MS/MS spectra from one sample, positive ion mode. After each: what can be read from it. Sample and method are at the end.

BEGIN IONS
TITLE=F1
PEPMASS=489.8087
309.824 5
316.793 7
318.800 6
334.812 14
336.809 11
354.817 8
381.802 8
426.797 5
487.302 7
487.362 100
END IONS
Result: Reads as inorganic or metal-containing ion. (p = 0.80). tR 11.9 min.

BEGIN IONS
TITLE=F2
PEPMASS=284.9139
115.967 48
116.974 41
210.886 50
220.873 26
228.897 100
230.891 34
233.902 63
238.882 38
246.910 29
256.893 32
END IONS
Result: Reads as inorganic or metal-containing ion. (p = 0.80). tR 10.1 min.

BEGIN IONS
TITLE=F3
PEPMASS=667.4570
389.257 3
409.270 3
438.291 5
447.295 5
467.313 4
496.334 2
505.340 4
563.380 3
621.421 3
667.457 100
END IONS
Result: Precursor loses C2H6O to 621.421. tR 11.2 min.

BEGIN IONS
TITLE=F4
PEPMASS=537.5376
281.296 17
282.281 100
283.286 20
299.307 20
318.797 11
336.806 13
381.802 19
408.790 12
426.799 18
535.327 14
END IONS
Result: [M+H]+ of C34H68N2O2; a weak lead is N-[2-(hexadecanoylamino)ethyl]hexadecanamide, CCCCCCCCCCCCCCCC(=O)NCCNC(=O)CCCCCCCCCCCCCCC or something close to it. Class: Fatty Acyls. (p = 0.65). tR 11.3 min.
Chance of each structure for C34H68N2O2 [M+H]+: N-[2-(hexadecanoylamino)ethyl]hexadecanamide, CCCCCCCCCCCCCCCC(=O)NCCNC(=O)CCCCCCCCCCCCCCC (65%) | other (35%)
Peaks: 299.307 = C18H39N2O+ | 282.281 = C18H36NO+ | 281.296 = C18H37N2+

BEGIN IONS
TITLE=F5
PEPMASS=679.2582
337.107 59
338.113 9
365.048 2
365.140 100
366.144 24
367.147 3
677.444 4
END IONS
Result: Tentative formulas, best first: C33H43O15+ 0.32. tR 9.8 min.

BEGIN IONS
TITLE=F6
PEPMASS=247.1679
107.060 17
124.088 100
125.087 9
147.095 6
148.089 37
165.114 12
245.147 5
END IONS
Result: Tentative composition C12H19N6+. (p = 0.74). tR 12.2 min.
Peaks: 165.114 = C8H13N4+ | 148.089 = C8H10N3+ | 124.088 = C6H10N3+ | 107.060 = C6H7N2+

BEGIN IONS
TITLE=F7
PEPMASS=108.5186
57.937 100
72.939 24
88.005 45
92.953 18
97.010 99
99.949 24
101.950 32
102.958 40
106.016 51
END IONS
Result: Reads as inorganic or metal-containing ion. This scan alone may not settle the call. (p = 0.78). tR 12.2 min.

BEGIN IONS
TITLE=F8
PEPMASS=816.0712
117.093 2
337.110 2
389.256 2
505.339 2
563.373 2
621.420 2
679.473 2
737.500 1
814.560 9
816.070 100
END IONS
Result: Low-mass fragments fit 117.093 C6H13O2+. tR 9.8 min.

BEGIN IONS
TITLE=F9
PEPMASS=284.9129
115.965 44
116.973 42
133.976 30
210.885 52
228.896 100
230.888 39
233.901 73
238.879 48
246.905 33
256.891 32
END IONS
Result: Reads as inorganic or metal-containing ion. (p = 0.80). tR 12.1 min.

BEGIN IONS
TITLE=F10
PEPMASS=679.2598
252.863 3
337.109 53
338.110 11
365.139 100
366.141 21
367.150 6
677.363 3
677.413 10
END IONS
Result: Tentative formulas, best first: C33H43O15+ 0.25. tR 10.5 min.

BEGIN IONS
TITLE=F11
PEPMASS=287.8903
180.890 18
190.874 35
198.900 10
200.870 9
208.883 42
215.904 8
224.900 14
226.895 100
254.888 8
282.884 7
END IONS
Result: Reads as inorganic or metal-containing ion. (p = 0.80). tR 12.4 min.

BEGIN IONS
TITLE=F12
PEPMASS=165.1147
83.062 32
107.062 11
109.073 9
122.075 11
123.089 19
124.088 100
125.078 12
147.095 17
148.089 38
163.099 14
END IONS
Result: Ion formula C8H13N4+; adduct and structure open. This scan alone may not settle the call. (p = 0.98). tR 12.2 min.
Peaks: 148.089 = C8H10N3+ | 124.088 = C6H10N3+ | 107.062 = C6H7N2+ | 83.062 = C4H7N2+

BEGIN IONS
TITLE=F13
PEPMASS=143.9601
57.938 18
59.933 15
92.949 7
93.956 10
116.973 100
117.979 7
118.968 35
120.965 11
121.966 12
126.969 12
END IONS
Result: Reads as inorganic or metal-containing ion. (p = 0.80). tR 12.2 min.

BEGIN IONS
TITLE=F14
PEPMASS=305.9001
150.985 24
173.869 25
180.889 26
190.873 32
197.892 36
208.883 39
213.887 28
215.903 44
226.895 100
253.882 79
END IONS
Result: Reads as inorganic or metal-containing ion. (p = 0.80). tR 12.4 min.

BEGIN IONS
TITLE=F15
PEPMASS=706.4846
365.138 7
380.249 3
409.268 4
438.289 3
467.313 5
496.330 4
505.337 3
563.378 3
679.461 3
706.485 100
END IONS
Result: Tentative formulas, best first: C40H69NO7P+ 0.23. tR 11.8 min.

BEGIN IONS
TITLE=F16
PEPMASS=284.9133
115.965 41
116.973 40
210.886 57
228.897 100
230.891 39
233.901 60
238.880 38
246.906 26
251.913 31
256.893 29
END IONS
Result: Reads as inorganic or metal-containing ion. (p = 0.80). tR 11.0 min.

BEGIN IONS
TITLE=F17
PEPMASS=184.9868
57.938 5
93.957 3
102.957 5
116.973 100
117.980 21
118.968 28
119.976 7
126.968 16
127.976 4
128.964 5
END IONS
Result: Reads as inorganic or metal-containing ion. (p = 0.80). tR 12.2 min.

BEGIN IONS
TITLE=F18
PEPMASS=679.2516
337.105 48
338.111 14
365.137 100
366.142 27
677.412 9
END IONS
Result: Tentative formulas, best first: C40H39O10+ 0.09. tR 12.0 min.

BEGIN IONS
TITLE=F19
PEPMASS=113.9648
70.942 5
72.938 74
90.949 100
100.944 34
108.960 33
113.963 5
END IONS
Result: Reads as inorganic or metal-containing ion. (p = 0.80). tR 12.4 min.

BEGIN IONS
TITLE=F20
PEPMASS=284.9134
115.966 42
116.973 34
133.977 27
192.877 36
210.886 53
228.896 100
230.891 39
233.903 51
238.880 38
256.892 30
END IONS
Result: Reads as inorganic or metal-containing ion. (p = 0.80). tR 11.6 min.

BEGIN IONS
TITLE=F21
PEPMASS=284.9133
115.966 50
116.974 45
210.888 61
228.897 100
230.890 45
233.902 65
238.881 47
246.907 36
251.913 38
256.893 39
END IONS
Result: Reads as inorganic or metal-containing ion. (p = 0.80). tR 10.5 min.

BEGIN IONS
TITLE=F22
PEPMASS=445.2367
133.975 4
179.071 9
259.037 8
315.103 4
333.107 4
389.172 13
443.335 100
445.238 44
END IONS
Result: Tentative composition C20H39NaO7P+. Much of the strong signal is not assigned to this ion. tR 11.8 min.

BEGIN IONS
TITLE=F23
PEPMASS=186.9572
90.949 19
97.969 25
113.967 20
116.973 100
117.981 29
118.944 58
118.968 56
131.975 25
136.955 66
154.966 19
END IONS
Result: Reads as inorganic or metal-containing ion. (p = 0.80). tR 12.5 min.

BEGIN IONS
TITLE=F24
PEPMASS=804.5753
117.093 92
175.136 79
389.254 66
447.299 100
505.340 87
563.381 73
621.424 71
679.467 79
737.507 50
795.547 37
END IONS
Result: Low-mass fragments fit 117.093 C6H13O2+. tR 9.8 min.

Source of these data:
Species: Homo sapiens
Acquired on: maXis
Preparation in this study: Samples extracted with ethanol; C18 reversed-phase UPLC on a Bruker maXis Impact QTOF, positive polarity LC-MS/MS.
Method: C18 RP-UPLC maXis Impact positive mode
Clinical group: healthy late preterm infant
Material: skin swab
Repository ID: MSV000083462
